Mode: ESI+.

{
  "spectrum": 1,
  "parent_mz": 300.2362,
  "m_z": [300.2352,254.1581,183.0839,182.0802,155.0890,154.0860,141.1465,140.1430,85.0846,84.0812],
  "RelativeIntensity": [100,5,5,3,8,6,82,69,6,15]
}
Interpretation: Ion formula probably C16H31N2O3+. What was isolated is the M+1 isotope of that ion. Observed at 124 s.

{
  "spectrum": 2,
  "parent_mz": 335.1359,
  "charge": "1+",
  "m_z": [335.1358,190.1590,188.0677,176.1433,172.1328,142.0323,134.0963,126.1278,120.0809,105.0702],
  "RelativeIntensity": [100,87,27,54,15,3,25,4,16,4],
  "assignment": ["precursor","","C9H11NNaO2+","C12H18N+","","","C9H12N+","C8H16N+","C8H10N+","C8H9+"]
}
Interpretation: The ion is C18H20N2NaO3+. Likely class: Carboxylic acids and derivatives. Observed at 125 s.

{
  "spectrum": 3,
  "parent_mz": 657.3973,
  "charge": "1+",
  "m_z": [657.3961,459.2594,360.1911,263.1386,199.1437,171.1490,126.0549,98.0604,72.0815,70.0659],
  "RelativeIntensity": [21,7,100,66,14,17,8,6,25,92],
  "assignment": ["precursor","C24H35N4O5+","C19H26N3O4+","C14H19N2O3+","C10H19N2O2+","C9H19N2O+","C6H8NO2+","C5H8NO+","C4H10N+","C4H8N+"]
}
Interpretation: [M+H]+ of C34H52N6O7; a weak lead is CC(C)C(N)C(=O)NC(C(=O)NC(C(=O)N1CCCC1C(=O)N1CCCC1C(=O)NC(Cc1ccccc1)C(=O)O)C(C)C)C(C)C or something close to it. Likely class: Polypeptides. Observed at 125 s.
Candidates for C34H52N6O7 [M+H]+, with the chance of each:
  CC(C)C(N)C(=O)NC(C(=O)NC(C(=O)N1CCCC1C(=O)N1CCCC1C(=O)NC(Cc1ccccc1)C(=O)O)C(C)C)C(C)C (68%)
  other (32%)

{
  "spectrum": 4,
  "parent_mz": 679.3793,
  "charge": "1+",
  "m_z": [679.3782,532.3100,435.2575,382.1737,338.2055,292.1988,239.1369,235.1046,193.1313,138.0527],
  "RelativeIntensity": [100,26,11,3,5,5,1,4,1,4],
  "assignment": ["precursor","C25H43N5NaO6+","","C19H25N3NaO4+","C15H29N3NaO4+","","C10H20N2NaO3+","C10H16N2NaO3+","","C5H9NNaO2+"]
}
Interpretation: [M+Na]+ of C34H52N6O7; probably CC(C)C(N)C(=O)NC(C(=O)NC(C(=O)N1CCCC1C(=O)N1CCCC1C(=O)NC(Cc1ccccc1)C(=O)O)C(C)C)C(C)C or a near isomer. Likely class: Polypeptides. Observed at 125 s.
Candidates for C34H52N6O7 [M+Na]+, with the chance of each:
  CC(C)C(N)C(=O)NC(C(=O)NC(C(=O)N1CCCC1C(=O)N1CCCC1C(=O)NC(Cc1ccccc1)C(=O)O)C(C)C)C(C)C (76%)
  other (24%)

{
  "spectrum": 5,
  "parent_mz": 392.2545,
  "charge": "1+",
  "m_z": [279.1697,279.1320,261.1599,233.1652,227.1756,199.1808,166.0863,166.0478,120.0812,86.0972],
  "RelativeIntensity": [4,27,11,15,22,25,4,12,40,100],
  "assignment": ["C15H23N2O3+","","C15H21N2O2+","C14H21N2O+","C12H23N2O2+","C11H23N2O+","C9H12NO2+","","C8H10N+","C5H12N+"]
}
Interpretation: [M+H]+ of C21H33N3O4; a weak lead is Leu-Ile-Phe, CCC(C)C(NC(=O)C(N)CC(C)C)C(=O)NC(Cc1ccccc1)C(=O)O or something close to it. Likely class: Polypeptides. Observed at 126 s.
Candidates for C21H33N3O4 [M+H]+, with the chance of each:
  Leu-Leu-Phe, CC(C)CC(N)C(=O)NC(CC(C)C)C(=O)NC(Cc1ccccc1)C(=O)O (14%)
  Ile-Leu-Phe, CCC(C)C(N)C(=O)NC(CC(C)C)C(=O)NC(Cc1ccccc1)C(=O)O (5%)
  Ile-Ile-Phe, CCC(C)C(N)C(=O)NC(C(=O)NC(Cc1ccccc1)C(=O)O)C(C)CC (4%)
  Leu-Ile-Phe, CCC(C)C(NC(=O)C(N)CC(C)C)C(=O)NC(Cc1ccccc1)C(=O)O (3%)
  other (74%)

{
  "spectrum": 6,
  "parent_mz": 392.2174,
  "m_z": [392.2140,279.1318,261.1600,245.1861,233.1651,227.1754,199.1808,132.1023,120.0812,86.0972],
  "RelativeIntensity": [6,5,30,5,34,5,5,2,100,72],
  "assignment": ["precursor","","C15H21N2O2+","C12H25N2O3+","C14H21N2O+","C12H23N2O2+","C11H23N2O+","","C8H10N+","C5H12N+"]
}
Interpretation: Ion formula probably C20H30N3O5+. The call may need more than this one scan. Observed at 126 s.

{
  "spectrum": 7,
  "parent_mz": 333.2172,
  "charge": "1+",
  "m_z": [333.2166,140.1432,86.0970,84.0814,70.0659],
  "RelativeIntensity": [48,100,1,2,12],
  "assignment": ["precursor","C9H18N+","","","C4H8N+"]
}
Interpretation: [M+H]+ of C19H28N2O3; a weak lead is CCCCCN1CCCC1C(=O)NC(Cc1ccccc1)C(=O)O or something close to it. Likely class: Carboxylic acids and derivatives. Observed at 129 s.
Candidates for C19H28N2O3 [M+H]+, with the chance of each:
  CCCCCN1CCCC1C(=O)NC(Cc1ccccc1)C(=O)O (51%)
  other (49%)

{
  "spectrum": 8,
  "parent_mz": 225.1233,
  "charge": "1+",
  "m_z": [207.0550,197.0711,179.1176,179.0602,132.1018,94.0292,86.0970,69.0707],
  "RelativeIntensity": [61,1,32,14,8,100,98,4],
  "assignment": ["","","C10H15N2O+","","C6H14NO2+","C5H4NO+","C5H12N+","C5H9+"]
}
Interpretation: [M+H]+ of C11H16N2O3; a weak lead is 3-methyl-2-(1H-pyrrole-2-carbonylamino)pentanoic acid, CCC(C)C(NC(=O)c1ccc[nH]1)C(=O)O or something close to it. Likely class: Carboxylic acids and derivatives. Observed at 133 s.
Candidates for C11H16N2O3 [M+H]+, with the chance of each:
  3-methyl-2-(1H-pyrrole-2-carbonylamino)pentanoic acid, CCC(C)C(NC(=O)c1ccc[nH]1)C(=O)O (41%)
  other (59%)

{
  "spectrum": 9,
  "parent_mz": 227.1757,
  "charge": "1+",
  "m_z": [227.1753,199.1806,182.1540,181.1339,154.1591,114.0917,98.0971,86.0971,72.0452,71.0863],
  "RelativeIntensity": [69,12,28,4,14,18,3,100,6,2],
  "assignment": ["precursor","C11H23N2O+","C11H20NO+","","C10H20N+","C6H12NO+","","C5H12N+","C3H6NO+",""]
}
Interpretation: [M+H]+ of C12H22N2O2; a weak lead is Cyclo(L-leucyl-leucyl), CC(C)CC1NC(=O)C(CC(C)C)NC1=O or something close to it. Likely class: Carboxylic acids and derivatives. Observed at 134 s.
Candidates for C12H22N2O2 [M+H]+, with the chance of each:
  Cyclo(L-leucyl-leucyl), CC(C)CC1NC(=O)C(CC(C)C)NC1=O (51%)
  Cyclo-(Leu-Ile), CCC(C)C1N=C(O)C(CC(C)C)N=C1O (4%)
  other (45%)

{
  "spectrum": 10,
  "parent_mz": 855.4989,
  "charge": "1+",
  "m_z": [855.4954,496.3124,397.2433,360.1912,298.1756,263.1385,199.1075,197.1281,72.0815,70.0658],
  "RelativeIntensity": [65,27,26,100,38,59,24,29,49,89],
  "assignment": ["precursor","","","C19H26N3O4+","C14H24N3O4+","C14H19N2O3+","C9H15N2O3+","C10H17N2O2+","C4H10N+","C4H8N+"]
}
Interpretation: [M+H]+ of C43H66N8O10; a weak lead is CC(C)C(NC(=O)C(NC(=O)C1CCCN1C(=O)C(N)C(C)O)C(C)C)C(=O)NC(C(=O)N1CCCC1C(=O)N1CCCC1C(=O)NC(Cc1ccccc1)C(=O)O)C(C)C or something close to it. Likely class: Polypeptides. Observed at 134 s.
Candidates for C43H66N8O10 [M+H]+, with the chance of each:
  CC(C)C(NC(=O)C(NC(=O)C1CCCN1C(=O)C(N)C(C)O)C(C)C)C(=O)NC(C(=O)N1CCCC1C(=O)N1CCCC1C(=O)NC(Cc1ccccc1)C(=O)O)C(C)C (51%)
  other (49%)

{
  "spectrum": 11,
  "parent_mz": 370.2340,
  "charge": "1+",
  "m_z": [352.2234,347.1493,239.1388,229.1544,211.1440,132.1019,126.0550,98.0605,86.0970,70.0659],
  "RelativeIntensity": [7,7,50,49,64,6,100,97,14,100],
  "assignment": ["C18H30N3O4+","","C12H19N2O3+","C11H21N2O3+","C11H19N2O2+","C6H14NO2+","C6H8NO2+","C5H8NO+","C5H12N+","C4H8N+"]
}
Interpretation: Likely formula C18H31N3O5 ([M+H]+, ion C18H32N3O5+). Observed at 134 s.
Candidates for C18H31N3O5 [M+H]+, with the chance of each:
  CCC(C)C(NC(=O)C1CCCN1C=O)C(=O)NC(CC(C)C)C(=O)O (in silico) (6%)
  CCC(C)C(NC(=O)C(NC(=O)C1CCCN1C=O)C(C)CC)C(=O)O (in silico) (6%)
  other (88%)

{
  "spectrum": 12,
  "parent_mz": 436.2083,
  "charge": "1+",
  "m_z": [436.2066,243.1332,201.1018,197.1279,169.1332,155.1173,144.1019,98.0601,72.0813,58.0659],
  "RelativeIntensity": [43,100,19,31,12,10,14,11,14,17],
  "assignment": ["precursor","C11H19N2O4+","C12H13N2O+","C10H17N2O2+","C9H17N2O+","C8H15N2O+","C7H14NO2+","C5H8NO+","C4H10N+","C3H8N+"]
}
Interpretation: Likely formula C21H29N3O7 ([M+H]+, ion C21H30N3O7+). Observed at 137 s.

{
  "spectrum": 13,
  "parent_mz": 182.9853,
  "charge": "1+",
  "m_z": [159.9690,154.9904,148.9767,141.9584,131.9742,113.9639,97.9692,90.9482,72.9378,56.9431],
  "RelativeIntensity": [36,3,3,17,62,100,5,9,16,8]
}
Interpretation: Likely inorganic or metal-containing ion. Observed at 138 s.

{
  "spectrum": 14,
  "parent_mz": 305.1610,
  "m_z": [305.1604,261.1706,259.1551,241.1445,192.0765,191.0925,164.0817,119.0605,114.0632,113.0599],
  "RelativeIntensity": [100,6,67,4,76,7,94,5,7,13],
  "assignment": ["precursor","C14H21N4O+","C14H19N4O+","C14H17N4+","C9H10N3O2+","C9H11N4O+","C8H10N3O+","C7H7N2+","","C6H9O2+"]
}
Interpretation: Ion formula probably C15H21N4O3+. Observed at 139 s.

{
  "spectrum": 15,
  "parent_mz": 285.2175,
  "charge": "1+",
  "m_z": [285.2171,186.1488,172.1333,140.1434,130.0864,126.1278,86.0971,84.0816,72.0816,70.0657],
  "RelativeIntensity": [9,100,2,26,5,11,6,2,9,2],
  "assignment": ["precursor","C10H20NO2+","","C9H18N+","C6H12NO2+","C8H16N+","C5H12N+","","C4H10N+",""]
}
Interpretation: Likely formula C15H28N2O3 ([M+H]+, ion C15H29N2O3+). Likely class: Carboxylic acids and derivatives. Observed at 141 s.

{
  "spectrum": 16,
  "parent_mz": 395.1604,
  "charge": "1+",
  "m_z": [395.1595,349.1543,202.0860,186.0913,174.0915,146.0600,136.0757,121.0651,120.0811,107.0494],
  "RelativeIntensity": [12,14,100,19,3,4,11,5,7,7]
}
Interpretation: Fragments with one fitting formula: 136.0757 C8H10NO+, 121.0651 C8H9O+, 120.0811 C8H10N+, 107.0494 C7H7O+. Ranked ion formulas (unconfirmed): C22H23N2O5+ (93% of fragment height). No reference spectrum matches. Observed at 142 s.

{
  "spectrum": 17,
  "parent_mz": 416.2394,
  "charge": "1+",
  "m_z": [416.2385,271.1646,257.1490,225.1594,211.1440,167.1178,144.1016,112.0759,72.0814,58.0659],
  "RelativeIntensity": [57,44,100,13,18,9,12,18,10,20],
  "assignment": ["precursor","C13H23N2O4+","C12H21N2O4+","C12H21N2O2+","C11H19N2O2+","C9H15N2O+","C7H14NO2+","C6H10NO+","C4H10N+","C3H8N+"]
}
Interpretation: Likely formula C19H33N3O7 ([M+H]+, ion C19H34N3O7+). Likely class: Carboxylic acids and derivatives. Observed at 145 s.

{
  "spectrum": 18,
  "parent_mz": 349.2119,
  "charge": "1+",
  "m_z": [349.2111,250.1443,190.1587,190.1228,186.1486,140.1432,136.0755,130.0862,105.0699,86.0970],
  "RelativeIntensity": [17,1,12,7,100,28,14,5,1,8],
  "assignment": ["precursor","","C13H20N+","C12H16NO+","C10H20NO2+","C9H18N+","C8H10NO+","C6H12NO2+","","C5H12N+"]
}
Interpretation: Ion formula probably C19H29N2O4+. Observed at 145 s.

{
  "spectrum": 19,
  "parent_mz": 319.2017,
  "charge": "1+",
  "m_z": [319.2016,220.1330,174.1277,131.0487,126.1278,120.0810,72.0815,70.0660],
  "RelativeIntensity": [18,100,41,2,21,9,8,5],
  "assignment": ["precursor","C13H18NO2+","C12H16N+","","C8H16N+","C8H10N+","C4H10N+","C4H8N+"]
}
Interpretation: Ion formula probably C18H27N2O3+. Observed at 146 s.

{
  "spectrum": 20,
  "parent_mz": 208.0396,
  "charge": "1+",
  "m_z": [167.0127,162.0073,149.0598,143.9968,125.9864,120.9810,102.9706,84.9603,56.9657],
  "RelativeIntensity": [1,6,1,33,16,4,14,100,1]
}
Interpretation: Probably not a sample metabolite as such: calcium adduct ion, CaC7H10N3O2+. Observed at 148 s.

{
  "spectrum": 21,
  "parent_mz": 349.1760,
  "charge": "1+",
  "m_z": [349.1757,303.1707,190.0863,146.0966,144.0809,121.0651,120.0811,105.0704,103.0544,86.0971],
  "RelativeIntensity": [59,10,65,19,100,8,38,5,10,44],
  "assignment": ["precursor","C17H23N2O3+","C11H12NO2+","C10H12N+","C10H10N+","C8H9O+","C8H10N+","C8H9+","C8H7+","C5H12N+"]
}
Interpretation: Likely formula C18H24N2O5 ([M+H]+, ion C18H25N2O5+). Likely class: Carboxylic acids and derivatives. Observed at 149 s.

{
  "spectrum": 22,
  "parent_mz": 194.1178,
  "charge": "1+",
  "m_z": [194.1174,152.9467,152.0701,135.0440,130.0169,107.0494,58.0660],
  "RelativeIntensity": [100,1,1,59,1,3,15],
  "assignment": ["precursor","","","C8H7O2+","","C7H7O+","C3H8N+"]
}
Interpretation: [M]+ of C11H16NO2; best candidate, uncertain: (4-carboxyphenyl)methyl-trimethylazanium, C[N+](C)(C)Cc1ccc(C(=O)O)cc1. Observed at 149 s.
Candidates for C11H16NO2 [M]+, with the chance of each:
  (4-carboxyphenyl)methyl-trimethylazanium, C[N+](C)(C)Cc1ccc(C(=O)O)cc1 (58%)
  (3-carboxyphenyl)methyl-trimethylazanium, C[N+](C)(C)Cc1cccc(C(=O)O)c1 (6%)
  other (36%)

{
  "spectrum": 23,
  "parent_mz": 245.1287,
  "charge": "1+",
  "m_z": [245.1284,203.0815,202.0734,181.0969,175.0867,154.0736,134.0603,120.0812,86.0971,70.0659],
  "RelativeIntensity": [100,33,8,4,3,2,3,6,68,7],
  "assignment": ["precursor","C11H11N2O2+","C11H10N2O2+•","C9H13N2O2+","","","C8H8NO+","C8H10N+","C5H12N+","C4H8N+"]
}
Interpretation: [M+H]+ of C14H16N2O2; a weak lead is cyclo(L-Phe-D-Pro), O=C1NC(Cc2ccccc2)C(=O)N2CCCC12 or something close to it. Likely class: Carboxylic acids and derivatives. Observed at 151 s.
Candidates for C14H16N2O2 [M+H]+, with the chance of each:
  cyclo(L-Phe-D-Pro), O=C1NC(Cc2ccccc2)C(=O)N2CCCC12 (53%)
  3-benzylidene-6-propan-2-ylpiperazine-2,5-dione, CC(C)C1NC(=O)C(=Cc2ccccc2)NC1=O (18%)
  other (29%)

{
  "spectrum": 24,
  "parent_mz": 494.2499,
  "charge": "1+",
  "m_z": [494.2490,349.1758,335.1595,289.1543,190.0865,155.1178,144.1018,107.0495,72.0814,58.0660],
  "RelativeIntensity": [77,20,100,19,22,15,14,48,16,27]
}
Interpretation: Fragments with one fitting formula: 155.1178 C8H15N2O+, 144.1018 C7H14NO2+, 107.0495 C7H7O+, 72.0814 C4H10N+. No formula scored well. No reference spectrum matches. Observed at 152 s.

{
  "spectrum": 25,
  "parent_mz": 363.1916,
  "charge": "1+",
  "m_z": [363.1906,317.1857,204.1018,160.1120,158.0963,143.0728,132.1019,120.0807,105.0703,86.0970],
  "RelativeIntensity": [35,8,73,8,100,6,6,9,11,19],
  "assignment": ["precursor","C18H25N2O3+","C12H14NO2+","C11H14N+","C11H12N+","","C6H14NO2+","C8H10N+","C8H9+","C5H12N+"]
}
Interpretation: Likely formula C19H26N2O5 ([M+H]+, ion C19H27N2O5+). Likely class: Carboxylic acids and derivatives. Observed at 152 s.

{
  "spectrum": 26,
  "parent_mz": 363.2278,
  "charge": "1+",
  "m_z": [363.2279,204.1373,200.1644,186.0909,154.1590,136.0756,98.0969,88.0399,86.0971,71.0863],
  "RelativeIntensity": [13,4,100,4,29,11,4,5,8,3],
  "assignment": ["precursor","","C11H22NO2+","","C10H20N+","C8H10NO+","","C3H6NO2+","C5H12N+",""]
}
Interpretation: Ion formula probably C20H31N2O4+. Observed at 154 s.

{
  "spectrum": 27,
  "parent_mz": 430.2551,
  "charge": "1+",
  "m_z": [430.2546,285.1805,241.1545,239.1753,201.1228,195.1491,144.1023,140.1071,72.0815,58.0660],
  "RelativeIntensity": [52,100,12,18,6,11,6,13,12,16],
  "assignment": ["precursor","C14H25N2O4+","C12H21N2O3+","C13H23N2O2+","C9H17N2O3+","C11H19N2O+","C7H14NO2+","C8H14NO+","C4H10N+","C3H8N+"]
}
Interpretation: Likely formula C20H35N3O7 ([M+H]+, ion C20H36N3O7+). Likely class: Carboxylic acids and derivatives. A better scan would help confirm this. Observed at 155 s.

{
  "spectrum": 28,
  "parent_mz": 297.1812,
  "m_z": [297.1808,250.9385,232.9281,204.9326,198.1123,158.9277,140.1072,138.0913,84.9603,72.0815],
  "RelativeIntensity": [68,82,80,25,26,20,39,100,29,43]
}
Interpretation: Fragments with one fitting formula: 140.1072 C8H14NO+, 138.0913 C8H12NO+. No formula scored well. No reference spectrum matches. Observed at 156 s.

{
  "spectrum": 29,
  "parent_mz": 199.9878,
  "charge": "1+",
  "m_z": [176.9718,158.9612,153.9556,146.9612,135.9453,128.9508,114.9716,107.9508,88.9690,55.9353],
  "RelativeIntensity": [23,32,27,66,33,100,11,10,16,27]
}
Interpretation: Likely inorganic or metal-containing ion. Observed at 159 s.

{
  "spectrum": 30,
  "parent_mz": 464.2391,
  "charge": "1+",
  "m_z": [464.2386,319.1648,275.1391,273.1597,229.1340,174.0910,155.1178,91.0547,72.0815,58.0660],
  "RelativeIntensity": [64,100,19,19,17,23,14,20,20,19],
  "assignment": ["precursor","C17H23N2O4+","C15H19N2O3+","C16H21N2O2+","C14H17N2O+","C11H12NO+","C8H15N2O+","C7H7+","C4H10N+","C3H8N+"]
}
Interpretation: Likely formula C23H33N3O7 ([M+H]+, ion C23H34N3O7+). Observed at 161 s.

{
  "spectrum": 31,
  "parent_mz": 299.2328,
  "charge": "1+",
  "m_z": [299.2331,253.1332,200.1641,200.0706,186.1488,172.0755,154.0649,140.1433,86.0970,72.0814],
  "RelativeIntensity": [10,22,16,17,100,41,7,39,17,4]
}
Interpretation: Fragments with one fitting formula: 140.1433 C9H18N+, 86.0970 C5H12N+. No formula scored well. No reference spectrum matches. Observed at 161 s.

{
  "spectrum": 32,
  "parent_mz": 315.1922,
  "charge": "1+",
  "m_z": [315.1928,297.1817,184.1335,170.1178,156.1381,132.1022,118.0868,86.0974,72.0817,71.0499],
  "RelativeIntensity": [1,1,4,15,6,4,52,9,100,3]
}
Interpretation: Fragments with one fitting formula: 170.1178 C9H16NO2+, 156.1381 C9H18NO+, 118.0868 C5H12NO2+. No formula scored well. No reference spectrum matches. Observed at 163 s.

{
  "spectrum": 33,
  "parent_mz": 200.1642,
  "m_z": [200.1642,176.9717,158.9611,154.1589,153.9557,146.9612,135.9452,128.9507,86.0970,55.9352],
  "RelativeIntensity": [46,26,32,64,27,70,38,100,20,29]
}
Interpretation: Ion formula probably C11H22NO2+. Much of the strong signal is not assigned to this ion. Observed at 163 s.

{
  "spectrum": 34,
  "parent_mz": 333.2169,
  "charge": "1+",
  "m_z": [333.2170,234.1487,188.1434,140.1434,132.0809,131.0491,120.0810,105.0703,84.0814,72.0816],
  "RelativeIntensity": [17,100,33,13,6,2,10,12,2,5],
  "assignment": ["precursor","C14H20NO2+","C13H18N+","C9H18N+","C9H10N+","","C8H10N+","C8H9+","","C4H10N+"]
}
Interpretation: Likely formula C19H28N2O3 ([M+H]+, ion C19H29N2O3+). Likely class: Carboxylic acids and derivatives. Observed at 163 s.
Candidates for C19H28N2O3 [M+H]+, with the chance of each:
  CC(C)CC(NC(Cc1ccccc1)C(=O)O)C(=O)N1CCCC1 (in silico) (15%)
  CC(C)CC(NC(Cc1ccccc1)C(=O)N1CCCC1)C(=O)O (in silico) (3%)
  other (82%)

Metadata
Acquired on: Q Exactive Focus
Preparation in this study: UHPLC-HRMS on a Q Exactive Focus in positive ionisation mode.
Run details: run type: medium control; method: UHPLC-HRMS Q Exactive Focus positive mode
Study: PA M1 PA14 dataset workshop material
Accession: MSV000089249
